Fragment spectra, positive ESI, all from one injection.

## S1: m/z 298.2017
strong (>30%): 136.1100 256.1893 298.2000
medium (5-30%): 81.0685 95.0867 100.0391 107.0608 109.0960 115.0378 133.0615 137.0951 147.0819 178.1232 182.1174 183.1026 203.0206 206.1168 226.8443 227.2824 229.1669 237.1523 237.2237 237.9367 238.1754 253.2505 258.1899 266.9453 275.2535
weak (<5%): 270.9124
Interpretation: Ion C16H28NO4+, likely [M+H]+ of C16H27NO4; structure open. Confidence 0.79. RT 187 s.
Peak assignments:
  m/z 100.0391 C4H6NO2+
  m/z 115.0378 C5H7O3+
  m/z 137.0951 C9H13O+
  m/z 178.1232 C11H16NO+
  m/z 182.1174 C10H16NO2+
  m/z 183.1026 C10H15O3+
  m/z 256.1893 C14H26NO3+ (loss of C2H2O)
  m/z 298.2000 C16H28NO4+ precursor

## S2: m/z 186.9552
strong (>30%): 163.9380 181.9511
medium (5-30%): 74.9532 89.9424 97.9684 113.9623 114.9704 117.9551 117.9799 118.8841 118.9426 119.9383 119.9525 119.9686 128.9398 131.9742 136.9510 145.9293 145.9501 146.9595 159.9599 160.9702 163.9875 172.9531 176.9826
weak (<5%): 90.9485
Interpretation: Reads as inorganic or metal-containing ion. This scan alone may not settle the call. Confidence 0.68. RT 73 s.

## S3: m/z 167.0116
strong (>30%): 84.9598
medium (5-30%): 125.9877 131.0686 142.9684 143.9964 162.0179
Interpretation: Reads as inorganic or metal-containing ion. Confidence 0.80. RT 155 s.

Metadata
MS platform: maXis
Run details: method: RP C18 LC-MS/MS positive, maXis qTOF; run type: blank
Title: AMG 500 antibiotics 09222016
MassIVE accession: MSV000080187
